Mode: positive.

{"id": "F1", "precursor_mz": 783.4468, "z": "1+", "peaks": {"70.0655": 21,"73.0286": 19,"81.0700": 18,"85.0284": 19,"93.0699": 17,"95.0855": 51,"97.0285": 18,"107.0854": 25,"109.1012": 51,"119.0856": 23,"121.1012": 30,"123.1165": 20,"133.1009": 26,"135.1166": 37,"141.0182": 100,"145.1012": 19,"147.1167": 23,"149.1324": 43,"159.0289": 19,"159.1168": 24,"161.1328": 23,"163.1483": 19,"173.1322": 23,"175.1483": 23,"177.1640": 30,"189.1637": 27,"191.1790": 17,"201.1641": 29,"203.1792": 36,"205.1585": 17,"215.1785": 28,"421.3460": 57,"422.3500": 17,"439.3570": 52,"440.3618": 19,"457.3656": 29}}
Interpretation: Low-mass fragments fit 173.1322 C13H17+, 163.1483 C12H19+, 161.1328 C12H17+, 159.1168 C12H15+, 149.1324 C11H17+, 147.1167 C11H15+, 145.1012 C11H13+, 135.1166 C10H15+, 133.1009 C10H13+, 123.1165 C9H15+, 121.1012 C9H13+, 119.0856 C9H11+, 109.1012 C8H13+, 107.0854 C8H11+, 95.0855 C7H11+, 93.0699 C7H9+, 85.0284 C4H5O2+, 81.0700 C6H9+, 73.0286 C3H5O2+, 70.0655 C4H8N+. Commonly read as 70.0655 (proline immonium), though other structures fit. No confident formula. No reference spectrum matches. RT = 193 s

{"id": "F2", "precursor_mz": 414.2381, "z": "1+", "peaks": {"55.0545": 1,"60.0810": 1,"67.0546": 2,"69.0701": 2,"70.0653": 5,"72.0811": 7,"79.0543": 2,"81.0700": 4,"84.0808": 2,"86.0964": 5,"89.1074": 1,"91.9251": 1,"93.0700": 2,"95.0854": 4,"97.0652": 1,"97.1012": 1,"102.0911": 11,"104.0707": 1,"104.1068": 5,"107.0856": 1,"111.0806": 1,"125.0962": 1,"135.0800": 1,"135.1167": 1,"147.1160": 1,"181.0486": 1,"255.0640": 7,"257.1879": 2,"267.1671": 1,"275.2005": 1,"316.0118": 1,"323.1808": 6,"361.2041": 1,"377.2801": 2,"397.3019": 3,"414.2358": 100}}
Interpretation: Low-mass fragments fit 147.1160 C11H15+, 135.1167 C10H15+, 111.0806 C7H11O+, 107.0856 C8H11+, 104.1068 C5H14NO+, 104.0707 C4H10NO2+, 97.1012 C7H13+, 97.0652 C6H9O+, 95.0854 C7H11+, 93.0700 C7H9+, 89.1074 C4H13N2+, 86.0964 C5H12N+, 84.0808 C5H10N+, 81.0700 C6H9+, 79.0543 C6H7+, 72.0811 C4H10N+, 70.0653 C4H8N+, 69.0701 C5H9+, 67.0546 C5H7+, 60.0810 C3H10N+, 55.0545 C4H7+. Commonly read as 104.1068 (choline), 86.0964 (leucine or isoleucine immonium), 84.0808 (lysine or pipecolate immonium), though other structures fit. Candidate ion formulas, none certain: C23H32N3O4+, score 0.29. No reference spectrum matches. RT = 194 s

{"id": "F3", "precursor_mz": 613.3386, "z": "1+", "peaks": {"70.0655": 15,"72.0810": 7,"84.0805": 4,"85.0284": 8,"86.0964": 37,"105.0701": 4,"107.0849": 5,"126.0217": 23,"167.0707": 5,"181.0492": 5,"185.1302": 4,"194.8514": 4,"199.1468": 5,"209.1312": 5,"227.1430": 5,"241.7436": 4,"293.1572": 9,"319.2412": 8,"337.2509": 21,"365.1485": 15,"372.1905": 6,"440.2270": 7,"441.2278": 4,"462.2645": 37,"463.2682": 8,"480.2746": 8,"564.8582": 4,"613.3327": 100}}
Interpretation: Low-mass fragments fit 107.0849 C8H11+, 105.0701 C8H9+, 86.0964 C5H12N+, 85.0284 C4H5O2+, 84.0805 C5H10N+, 72.0810 C4H10N+, 70.0655 C4H8N+. Commonly read as 86.0964 (leucine or isoleucine immonium), 70.0655 (proline immonium), though other structures fit. No confident formula. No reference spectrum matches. RT = 191 s

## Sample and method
Source: Mus musculus
Mass spectrometer: Q Exactive
Material: feces
Strain: C57BL/6N
Method: C18 UHPLC, Q Exactive, positive mode
Dataset: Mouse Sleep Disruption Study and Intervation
Keywords: Sleep Disruption
